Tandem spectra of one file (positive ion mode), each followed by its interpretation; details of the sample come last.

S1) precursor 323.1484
strong (>30%): 323.1497 [C17H23O6+ (precursor)] 305.1374 [C17H21O5+ (H2O lost)] 287.1271 [C17H19O4+ (2 H2O lost)]
medium (5-30%): 269.1174 [C17H17O3+ (3 H2O lost)]
weak (<5%): 259.1331 [C16H19O3+ (CH2O2 + H2O lost)] 245.0834 201.0883 109.0973 105.0628 95.0844 [C7H11+]
Annotation: Ion C17H23O6+, likely [M+H]+ of C17H22O6; structure open. (p = 0.85). Elutes at 256 s.

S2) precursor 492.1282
strong (>30%): 136.0758 [C8H10NO+]
medium (5-30%): 301.0718 [C16H13O6+ (C10H9NO3 lost)] 144.0440 [C9H6NO+] 119.0496 [C8H7O+] 107.0493 [C7H7O+] 91.0539 [C7H7+]
weak (<5%): 134.0604 [C8H8NO+]
Annotation: Ion formula probably C26H22NO9+. (p = 0.54). Elutes at 247 s.

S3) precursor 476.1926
strong (>30%): 458.1824 [C25H24N5O4+ (H2O lost)]
medium (5-30%): 476.1909 [C25H26N5O5+ (precursor)] 440.1715 [C25H22N5O3+ (2 H2O lost)] 213.1022 [C13H13N2O+]
Annotation: Ion C25H26N5O5+, likely [M+H]+ of C25H25N5O5; structure open. Likely class: Diazanaphthalenes. (p = 0.88). Elutes at 259 s.
Possible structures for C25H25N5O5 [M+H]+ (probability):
0.17 CC1(C)NC2N(C1=O)c1ccccc1C2(O)CC1C(=O)NC(C)(O)c2nc3ccccc3c(=O)n21 (in silico)
0.83 other

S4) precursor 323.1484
strong (>30%): 323.1483 [C17H23O6+ (precursor)] 305.1382 [C17H21O5+ (H2O lost)] 287.1277 [C17H19O4+ (2 H2O lost)]
medium (5-30%): 269.1171 [C17H17O3+ (3 H2O lost)] 193.0494 [C10H9O4+ (C7H14O2 lost)]
weak (<5%): 259.1352 207.0627
Annotation: Ion C17H23O6+, likely [M+H]+ of C17H22O6; structure open. (p = 0.87). Elutes at 250 s.

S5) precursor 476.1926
strong (>30%): 458.1825 [C25H24N5O4+ (H2O lost)]
medium (5-30%): 476.1909 [C25H26N5O5+ (precursor)] 440.1706 [C25H22N5O3+ (2 H2O lost)] 213.1022 [C13H13N2O+] 186.2196
Annotation: Ion C25H26N5O5+, likely [M+H]+ of C25H25N5O5; structure open. Likely class: Diazanaphthalenes. (p = 0.88). Elutes at 261 s.
Possible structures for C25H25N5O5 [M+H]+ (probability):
0.17 CC1(C)NC2N(C1=O)c1ccccc1C2(O)CC1C(=O)NC(C)(O)c2nc3ccccc3c(=O)n21 (in silico)
0.83 other

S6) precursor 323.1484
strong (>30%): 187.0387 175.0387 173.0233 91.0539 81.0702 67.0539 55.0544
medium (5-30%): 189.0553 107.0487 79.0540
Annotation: Reads as metal adduct ion. (p = 0.61). Elutes at 247 s.

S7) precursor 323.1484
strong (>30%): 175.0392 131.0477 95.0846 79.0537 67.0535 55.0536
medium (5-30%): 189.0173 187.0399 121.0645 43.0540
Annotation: Reads as metal adduct ion. (p = 0.61). Elutes at 250 s.

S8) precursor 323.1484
strong (>30%): 323.1490 [C17H23O6+ (precursor)] 305.1388 [C17H21O5+ (H2O lost)] 287.1278 [C17H19O4+ (2 H2O lost)]
medium (5-30%): 269.1157 [C17H17O3+ (3 H2O lost)]
weak (<5%): 288.1294 279.1545 207.0624 193.0477
Annotation: Ion C17H23O6+, likely [M+H]+ of C17H22O6; structure open. (p = 0.87). Elutes at 255 s.

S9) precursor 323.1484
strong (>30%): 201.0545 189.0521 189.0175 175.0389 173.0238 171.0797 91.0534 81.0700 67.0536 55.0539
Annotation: Reads as metal adduct ion. (p = 0.61). Elutes at 259 s.

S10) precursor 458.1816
strong (>30%): 213.1025 [C13H13N2O+] 185.1076 [C12H13N2+]
medium (5-30%): 403.1480 242.1275 [C14H16N3O+] 228.0744 201.0641 144.0805 [C10H10N+]
weak (<5%): 233.0923 [C12H13N2O3+] 170.0789 118.0643 [C8H8N+]
Annotation: Ion C25H24N5O4+, likely [M+H]+ of C25H23N5O4; structure open. Likely class: Diazanaphthalenes. (p = 0.80). Elutes at 258 s.
Possible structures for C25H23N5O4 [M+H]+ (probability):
0.07 CC1(C)NC2N(C1=O)c1ccccc1C21CC2C(=O)NC(C)(O1)c1nc3ccccc3c(=O)n12
0.04 C=C1NC(=O)C(CC2(O)c3ccccc3N3C(=O)C(C)(C)NC32)n2c1nc1ccccc1c2=O (in silico)
0.03 CC1NC(=O)C2(CC3(O2)c2ccccc2N2C(=O)C(C)(C)NC23)n2c1nc1ccccc1c2=O
0.86 other

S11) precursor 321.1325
strong (>30%): 227.0689 [C14H11O3+ (C3H10O3 lost)] 131.0836 91.0535 [C7H7+] 68.9968 [C3HO2+] 43.0179 [C2H3O+]
medium (5-30%): 175.0359 167.0809 159.0401 93.0695 [C7H9+] 67.0534 [C5H7+]
Annotation: Ion C17H21O6+, likely [M+H]+ of C17H20O6; structure open. (p = 0.72). Elutes at 250 s.

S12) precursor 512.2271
strong (>30%): 234.1121 [C13H16NO3+]
medium (5-30%): 494.2148 [C28H32NO7+ (H2O lost)] 397.1865 [C20H29O8+ (C8H5N lost)] 378.1696 [C23H24NO4+ (C5H10O4 lost)] 164.0835 [C10H12O2+•] 147.0813 [C10H11O+] 121.0643 [C8H9O+] 107.0489 [C7H7O+]
weak (<5%): 380.1874 [C23H26NO4+ (C5H8O4 lost)]
Annotation: Ion formula probably C28H34NO8+. (p = 0.77). Elutes at 260 s.

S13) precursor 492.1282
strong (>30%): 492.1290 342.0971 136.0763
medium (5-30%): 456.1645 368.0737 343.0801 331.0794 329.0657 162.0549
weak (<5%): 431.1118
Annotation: By mass alone: 136.0763 C8H10NO+. Possible markers: 136.0763 (tyrosine immonium). Tentative formulas, best first: C19H27NO12P+ (89% of fragment height). Elutes at 247 s.

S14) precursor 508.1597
strong (>30%): 433.1232 405.1340 [C24H21O6+ (C3H5NO3 lost)] 387.1238 [C24H19O5+ (C3H7NO4 lost)] 341.1169 [C23H17O3+ (C4H9NO6 lost)] 311.0912 [C18H15O5+ (C9H11NO4 lost)] 283.0982 258.0526 [C14H10O5+•] 229.0501 [C13H9O4+] 128.0701 [C6H10NO2+] 107.0488 [C7H7O+]
Annotation: Ion formula probably C27H26NO9+. (p = 0.54). Elutes at 247 s.

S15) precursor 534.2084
strong (>30%): 336.1204 [C18H19NNaO4+ (C10H14O4 lost)] 256.0928 [C13H15NNaO3+] 226.0851 148.0361 [C6H7NNaO2+]
medium (5-30%): 404.1396 311.1767 162.0506 134.9854 121.0269 [C5H6NaO2+] 93.0697 [C7H9+]
Annotation: Ion C28H33NNaO8+, likely [M+Na]+ of C28H33NO8; structure open. A better scan would help confirm this. (p = 0.71). Elutes at 260 s.

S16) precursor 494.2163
strong (>30%): 494.2142 [C28H32NO7+ (precursor)] 476.2047 [C28H30NO6+ (H2O lost)] 243.1013 [C15H15O3+] 234.1119 [C13H16NO3+] 199.1091
medium (5-30%): 458.1953 [C28H28NO5+ (2 H2O lost)] 384.1409 261.1098 225.0898 [C15H13O2+] 201.0931
Annotation: Ion formula probably C28H32NO7+. (p = 0.68). Elutes at 260 s.

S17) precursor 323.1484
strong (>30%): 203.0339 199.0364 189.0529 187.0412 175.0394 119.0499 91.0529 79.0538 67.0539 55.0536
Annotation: Reads as metal adduct ion. (p = 0.61). Elutes at 255 s.

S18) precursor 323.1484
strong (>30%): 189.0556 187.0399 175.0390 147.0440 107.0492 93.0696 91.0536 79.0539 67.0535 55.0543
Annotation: Reads as metal adduct ion. (p = 0.61). Elutes at 248 s.

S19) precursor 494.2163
strong (>30%): 243.1022 [C15H15O3+] 234.1125 [C13H16NO3+]
medium (5-30%): 476.1998 366.1350 [C21H20NO5+ (C7H12O2 lost)] 261.1148 [C18H15NO+•] 226.1006 225.0893 [C15H13O2+] 215.1083 199.1094 119.0484 [C8H7O+]
Annotation: Ion formula probably C28H32NO7+. (p = 0.57). Elutes at 261 s.
Possible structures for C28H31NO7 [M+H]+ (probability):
0.09 CCOC(=O)C1=C(C)NC2=C(C(=O)CCC2)C1c1cc(C(C)(C)C)c2oc(=O)c(C(=O)OC)cc2c1
0.08 CCOC(=O)C1=C(C)NC2=C(C(=O)CCC2)C1c1cc(C(C)CC)c2oc(=O)c(C(=O)OC)cc2c1
0.83 other

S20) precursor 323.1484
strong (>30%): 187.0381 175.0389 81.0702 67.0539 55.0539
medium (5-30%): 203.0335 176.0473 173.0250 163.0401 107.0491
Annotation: Reads as metal adduct ion. (p = 0.61). Elutes at 251 s.

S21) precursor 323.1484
strong (>30%): 323.1485 [C17H23O6+ (precursor)] 287.1274 [C17H19O4+ (2 H2O lost)]
medium (5-30%): 305.1386 [C17H21O5+ (H2O lost)] 269.1149
weak (<5%): 280.0840 279.1594 [C16H23O4+ (CO2 lost)] 259.1349 199.0404 193.0504 [C10H9O4+ (C7H14O2 lost)] 95.0847 [C7H11+]
Annotation: Ion C17H23O6+, likely [M+H]+ of C17H22O6; structure open. (p = 0.87). Elutes at 253 s.

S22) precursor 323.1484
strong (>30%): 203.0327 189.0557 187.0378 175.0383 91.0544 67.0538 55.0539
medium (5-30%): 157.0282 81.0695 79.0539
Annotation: Reads as metal adduct ion. (p = 0.61). Elutes at 257 s.

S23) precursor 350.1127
strong (>30%): 350.1128 [C19H16N3O4+ (precursor)] 199.0492 [C11H7N2O2+ (C8H9NO2 lost)]
medium (5-30%): 332.0985 293.0879 288.1132 [C18H14N3O+ (CH2O3 lost)] 279.1774 228.0578 204.0639 187.0527 147.0559 [C8H7N2O+]
Annotation: Ion C19H16N3O4+, likely [M+H]+ of C19H15N3O4; structure open. (p = 0.76). Elutes at 251 s.

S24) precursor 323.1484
strong (>30%): 323.1489 [C17H23O6+ (precursor)] 305.1376 [C17H21O5+ (H2O lost)] 287.1277 [C17H19O4+ (2 H2O lost)]
medium (5-30%): 269.1169 [C17H17O3+ (3 H2O lost)]
weak (<5%): 259.1324 [C16H19O3+ (CH2O2 + H2O lost)] 207.0628 175.0370
Annotation: Ion C17H23O6+, likely [M+H]+ of C17H22O6; structure open. (p = 0.87). Elutes at 246 s.

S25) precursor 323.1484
strong (>30%): 287.1273 [C17H19O4+ (2 H2O lost)]
medium (5-30%): 269.1155 [C17H17O3+ (3 H2O lost)] 203.0335 189.0511 175.0404
weak (<5%): 286.0910
Annotation: Ion C17H23O6+, likely [M+H]+ of C17H22O6; structure open. A better scan would help confirm this. (p = 0.81). Elutes at 262 s.

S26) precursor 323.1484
strong (>30%): 323.1486 [C17H23O6+ (precursor)] 305.1386 [C17H21O5+ (H2O lost)] 287.1277 [C17H19O4+ (2 H2O lost)]
medium (5-30%): 269.1171 [C17H17O3+ (3 H2O lost)]
weak (<5%): 259.1305 193.0487 [C10H9O4+ (C7H14O2 lost)]
Annotation: Ion C17H23O6+, likely [M+H]+ of C17H22O6; structure open. (p = 0.87). Elutes at 248 s.

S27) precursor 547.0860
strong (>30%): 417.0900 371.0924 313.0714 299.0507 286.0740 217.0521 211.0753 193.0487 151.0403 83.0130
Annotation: The ion is C28H19O12+. A better scan would help confirm this. Elutes at 252 s.

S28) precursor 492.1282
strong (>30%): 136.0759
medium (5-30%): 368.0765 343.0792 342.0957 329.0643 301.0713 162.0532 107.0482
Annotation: Tentative formulas, best first: C26H22NO9+ (97% of fragment height). Elutes at 248 s.

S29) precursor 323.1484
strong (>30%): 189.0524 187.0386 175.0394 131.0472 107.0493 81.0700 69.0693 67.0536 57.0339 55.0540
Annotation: Reads as metal adduct ion. (p = 0.61). Elutes at 254 s.

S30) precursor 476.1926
strong (>30%): 458.1817 [C25H24N5O4+ (H2O lost)]
medium (5-30%): 476.1915 [C25H26N5O5+ (precursor)] 213.1018 [C13H13N2O+]
weak (<5%): 440.1712 [C25H22N5O3+ (2 H2O lost)]
Annotation: Ion C25H26N5O5+, likely [M+H]+ of C25H25N5O5; structure open. Likely class: Diazanaphthalenes. (p = 0.88). Elutes at 257 s.
Possible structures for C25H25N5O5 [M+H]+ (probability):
0.17 CC1(C)NC2N(C1=O)c1ccccc1C2(O)CC1C(=O)NC(C)(O)c2nc3ccccc3c(=O)n21 (in silico)
0.83 other

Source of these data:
Organism or sample type: Penicillium atrosanguineum
Instrument: 6545 Q-TOF LC/MS
Preparation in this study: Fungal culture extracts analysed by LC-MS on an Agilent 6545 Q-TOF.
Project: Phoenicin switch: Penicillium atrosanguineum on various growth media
